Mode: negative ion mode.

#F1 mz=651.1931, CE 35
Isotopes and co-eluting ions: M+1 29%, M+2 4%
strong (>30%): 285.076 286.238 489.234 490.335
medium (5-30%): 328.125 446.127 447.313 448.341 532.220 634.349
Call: Ion formula probably C30H35O16-. Some main peaks are unassigned, so the spectrum may be mixed. Observed at 2326 s.

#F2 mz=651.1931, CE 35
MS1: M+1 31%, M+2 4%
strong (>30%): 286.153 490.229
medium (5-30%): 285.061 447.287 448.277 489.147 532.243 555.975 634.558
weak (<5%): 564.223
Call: Ion formula probably C30H35O16-. This scan alone may not settle the call. Some main peaks are unassigned, so the spectrum may be mixed. Observed at 2324 s.

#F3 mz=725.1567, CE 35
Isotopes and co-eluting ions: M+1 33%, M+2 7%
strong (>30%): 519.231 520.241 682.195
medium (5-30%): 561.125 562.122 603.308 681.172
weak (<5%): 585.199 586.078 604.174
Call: Ion formula C31H33O20-; adduct and structure open. This scan alone may not settle the call. Some main peaks are unassigned, so the spectrum may be mixed. Observed at 2329 s.

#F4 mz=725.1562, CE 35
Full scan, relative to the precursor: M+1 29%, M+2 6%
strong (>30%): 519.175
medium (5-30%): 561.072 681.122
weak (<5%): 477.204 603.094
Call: Ion formula C31H33O20-; adduct and structure open. This scan alone may not settle the call. Observed at 2350 s.

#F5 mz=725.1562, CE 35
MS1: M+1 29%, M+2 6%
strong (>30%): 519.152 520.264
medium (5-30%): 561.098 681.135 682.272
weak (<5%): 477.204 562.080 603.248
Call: Ion C31H33O20-, likely [M-H]- of C31H34O20; structure open. This scan alone may not settle the call. Estimated probability 0.90. Observed at 2351 s.
Assigned peaks: 519.152 = C25H27O12-

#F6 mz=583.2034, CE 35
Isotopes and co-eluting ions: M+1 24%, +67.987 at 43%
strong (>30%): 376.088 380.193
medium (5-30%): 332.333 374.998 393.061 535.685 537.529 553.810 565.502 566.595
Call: Ion formula probably C27H35O14-. This scan alone may not settle the call. Observed at 2340 s.

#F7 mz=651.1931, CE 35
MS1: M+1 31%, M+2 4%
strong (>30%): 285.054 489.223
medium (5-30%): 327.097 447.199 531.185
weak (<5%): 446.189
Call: Ion formula probably C30H35O16-. This scan alone may not settle the call. Some main peaks are unassigned, so the spectrum may be mixed. Observed at 2324 s.

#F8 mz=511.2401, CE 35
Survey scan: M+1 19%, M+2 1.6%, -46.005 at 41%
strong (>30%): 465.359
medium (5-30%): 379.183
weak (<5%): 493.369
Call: Ion formula C22H39O13-; adduct and structure open. This scan alone may not settle the call. Some main peaks are unassigned, so the spectrum may be mixed. Observed at 2341 s.

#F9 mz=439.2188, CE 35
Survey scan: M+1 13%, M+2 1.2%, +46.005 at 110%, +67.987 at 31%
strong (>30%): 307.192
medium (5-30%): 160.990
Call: Ion formula probably C19H35O11-. This scan alone may not settle the call. Estimated probability 0.71. Observed at 2312 s.
Assigned peaks: 307.192 = C18H27O4-

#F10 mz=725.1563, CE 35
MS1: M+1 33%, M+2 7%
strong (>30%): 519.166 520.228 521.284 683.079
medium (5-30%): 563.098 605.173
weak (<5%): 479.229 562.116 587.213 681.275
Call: Ion formula C31H33O20-; adduct and structure open. This scan alone may not settle the call. Some main peaks are unassigned, so the spectrum may be mixed. Observed at 2331 s.

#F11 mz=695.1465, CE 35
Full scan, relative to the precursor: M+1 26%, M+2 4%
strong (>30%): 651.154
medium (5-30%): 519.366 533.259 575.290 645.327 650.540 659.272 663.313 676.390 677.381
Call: Ion formula probably C30H31O19-. Estimated probability 0.51. Observed at 2345 s.
Assigned peaks: 651.154 = C29H31O17- loss of CO2

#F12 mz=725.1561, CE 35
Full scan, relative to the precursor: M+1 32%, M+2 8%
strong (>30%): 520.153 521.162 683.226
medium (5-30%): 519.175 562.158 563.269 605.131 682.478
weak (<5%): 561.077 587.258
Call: Ion formula C31H33O20-; adduct and structure open. This scan alone may not settle the call. Observed at 2334 s.

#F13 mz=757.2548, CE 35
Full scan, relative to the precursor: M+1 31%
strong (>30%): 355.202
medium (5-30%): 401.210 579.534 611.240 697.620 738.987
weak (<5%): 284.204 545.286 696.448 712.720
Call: Ion formula probably C34H45O19-. This scan alone may not settle the call. Some main peaks are unassigned, so the spectrum may be mixed. Observed at 2295 s.

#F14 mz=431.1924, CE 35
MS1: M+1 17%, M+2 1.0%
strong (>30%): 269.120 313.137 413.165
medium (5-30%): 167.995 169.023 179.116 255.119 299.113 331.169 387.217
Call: Ion formula probably C20H31O10-. This scan alone may not settle the call. Some main peaks are unassigned, so the spectrum may be mixed. Observed at 2349 s.

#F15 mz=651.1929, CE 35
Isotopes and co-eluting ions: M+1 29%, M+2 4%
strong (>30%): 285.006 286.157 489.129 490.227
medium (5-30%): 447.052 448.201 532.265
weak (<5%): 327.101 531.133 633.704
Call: Ion formula probably C30H35O16-. This scan alone may not settle the call. Some main peaks are unassigned, so the spectrum may be mixed. Observed at 2323 s.

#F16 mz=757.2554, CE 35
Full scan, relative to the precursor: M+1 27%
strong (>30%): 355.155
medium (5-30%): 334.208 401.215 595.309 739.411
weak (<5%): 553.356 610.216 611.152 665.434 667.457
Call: Ion formula probably C34H45O19-. Estimated probability 0.77. Observed at 2297 s.
Assigned peaks: 355.155 = C21H23O5-

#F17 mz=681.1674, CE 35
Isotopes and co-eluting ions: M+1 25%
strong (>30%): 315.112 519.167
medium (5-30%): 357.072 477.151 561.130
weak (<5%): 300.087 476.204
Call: Ion C30H33O18-, likely [M-H]- of C30H34O18; structure open. Likely class: Flavonoids. This scan alone may not settle the call. Estimated probability 0.91. Observed at 2331 s.

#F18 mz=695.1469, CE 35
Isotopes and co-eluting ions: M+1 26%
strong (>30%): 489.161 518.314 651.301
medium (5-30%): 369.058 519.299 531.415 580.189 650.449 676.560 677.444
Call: Ion formula probably C30H31O19-. Some main peaks are unassigned, so the spectrum may be mixed. Observed at 2321 s.

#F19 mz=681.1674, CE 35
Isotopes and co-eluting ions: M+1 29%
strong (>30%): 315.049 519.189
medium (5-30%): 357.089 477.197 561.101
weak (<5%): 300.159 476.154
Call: Ion C30H33O18-, likely [M-H]- of C30H34O18; structure open. Likely class: Flavonoids. This scan alone may not settle the call. Estimated probability 0.92. Observed at 2329 s.
Assigned peaks: 519.189 = C26H31O11-

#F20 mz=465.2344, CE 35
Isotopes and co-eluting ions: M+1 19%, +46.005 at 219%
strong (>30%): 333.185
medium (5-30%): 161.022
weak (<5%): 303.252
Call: Ion formula probably C21H37O11-. Another ion of the same compound would help confirm this. Some main peaks are unassigned, so the spectrum may be mixed. Observed at 2349 s.

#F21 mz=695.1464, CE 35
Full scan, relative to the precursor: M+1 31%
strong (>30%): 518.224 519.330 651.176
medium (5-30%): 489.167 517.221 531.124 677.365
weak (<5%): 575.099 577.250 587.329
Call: Ion formula probably C30H31O19-. This scan alone may not settle the call. Some main peaks are unassigned, so the spectrum may be mixed. Observed at 2300 s.

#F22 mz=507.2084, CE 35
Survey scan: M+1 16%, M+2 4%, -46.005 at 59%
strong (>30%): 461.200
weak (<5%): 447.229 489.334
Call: Ranked ion formulas (unconfirmed): C30H30F3N2S-, score 0.55. Observed at 2302 s.

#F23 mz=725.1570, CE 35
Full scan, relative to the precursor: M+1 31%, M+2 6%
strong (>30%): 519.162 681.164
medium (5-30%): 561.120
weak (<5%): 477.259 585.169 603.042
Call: Ion formula C31H33O20-; adduct and structure open. This scan alone may not settle the call. Observed at 2326 s.

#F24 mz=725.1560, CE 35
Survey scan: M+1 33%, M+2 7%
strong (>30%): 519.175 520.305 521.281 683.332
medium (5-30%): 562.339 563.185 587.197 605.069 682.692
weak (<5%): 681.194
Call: Ion formula C31H33O20-; adduct and structure open. This scan alone may not settle the call. Some main peaks are unassigned, so the spectrum may be mixed. Observed at 2333 s.

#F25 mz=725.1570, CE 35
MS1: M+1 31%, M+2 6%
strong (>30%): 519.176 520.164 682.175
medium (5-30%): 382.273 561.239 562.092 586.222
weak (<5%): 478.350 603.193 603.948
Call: Ion formula C31H33O20-; adduct and structure open. This scan alone may not settle the call. Observed at 2327 s.

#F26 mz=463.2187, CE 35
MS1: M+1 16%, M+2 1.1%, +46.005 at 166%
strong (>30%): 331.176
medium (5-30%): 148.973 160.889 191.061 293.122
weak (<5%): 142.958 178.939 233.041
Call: Ion formula probably C21H35O11-. Estimated probability 0.68. Observed at 2309 s.
Assigned peaks: 148.973 = C3HO7-; 331.176 = C16H27O7-

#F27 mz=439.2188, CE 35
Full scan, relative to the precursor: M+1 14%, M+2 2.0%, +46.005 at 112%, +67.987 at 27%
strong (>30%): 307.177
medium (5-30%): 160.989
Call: Ion formula probably C19H35O11-. Estimated probability 0.72. Observed at 2314 s.
Assigned peaks: 307.177 = C14H27O7-

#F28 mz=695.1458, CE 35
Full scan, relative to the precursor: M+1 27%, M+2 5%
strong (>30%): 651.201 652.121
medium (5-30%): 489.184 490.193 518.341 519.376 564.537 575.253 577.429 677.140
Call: Ion formula C30H31O19-; adduct and structure open. This scan alone may not settle the call. Some main peaks are unassigned, so the spectrum may be mixed. Observed at 2303 s.

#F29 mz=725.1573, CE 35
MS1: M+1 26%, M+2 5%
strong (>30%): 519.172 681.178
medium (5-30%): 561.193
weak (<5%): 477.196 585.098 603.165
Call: Ion formula C31H33O20-; adduct and structure open. This scan alone may not settle the call. Observed at 2325 s.

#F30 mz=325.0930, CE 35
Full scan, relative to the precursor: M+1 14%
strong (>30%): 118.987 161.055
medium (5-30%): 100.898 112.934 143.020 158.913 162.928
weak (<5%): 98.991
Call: Ion formula probably C15H17O8-. Some main peaks are unassigned, so the spectrum may be mixed. Observed at 2314 s.

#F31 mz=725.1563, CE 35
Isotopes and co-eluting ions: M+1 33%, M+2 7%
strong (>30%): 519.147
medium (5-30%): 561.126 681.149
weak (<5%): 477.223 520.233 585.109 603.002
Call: Ion formula C31H33O20-; adduct and structure open. This scan alone may not settle the call. Observed at 2330 s.

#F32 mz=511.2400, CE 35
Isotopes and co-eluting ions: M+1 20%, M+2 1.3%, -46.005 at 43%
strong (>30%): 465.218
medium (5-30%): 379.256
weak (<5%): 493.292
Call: Ion formula C22H39O13-; adduct and structure open. This scan alone may not settle the call. Some main peaks are unassigned, so the spectrum may be mixed. Observed at 2345 s.

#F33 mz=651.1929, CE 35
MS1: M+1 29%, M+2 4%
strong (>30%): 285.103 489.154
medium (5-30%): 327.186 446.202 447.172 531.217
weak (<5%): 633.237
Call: Ion formula probably C30H35O16-. Estimated probability 0.80. Observed at 2322 s.
Assigned peaks: 489.154 = C28H25O8-

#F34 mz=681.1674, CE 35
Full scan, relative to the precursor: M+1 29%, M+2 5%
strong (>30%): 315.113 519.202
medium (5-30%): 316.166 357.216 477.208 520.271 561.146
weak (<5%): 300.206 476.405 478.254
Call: Ion formula C30H33O18-; adduct and structure open. This scan alone may not settle the call. Some main peaks are unassigned, so the spectrum may be mixed. Observed at 2340 s.

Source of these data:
Listed for the study as a whole: Petroselinum crispum, blank sample
MS platform: LTQ-FT (Thermo Fisher Scientific)
This injection: treatment: greenhouse grown, 34S labeled; tissue: shoot; organism: Petroselinum crispum; cultivar: Paramount
Dataset: LC-MS analysis of parsley
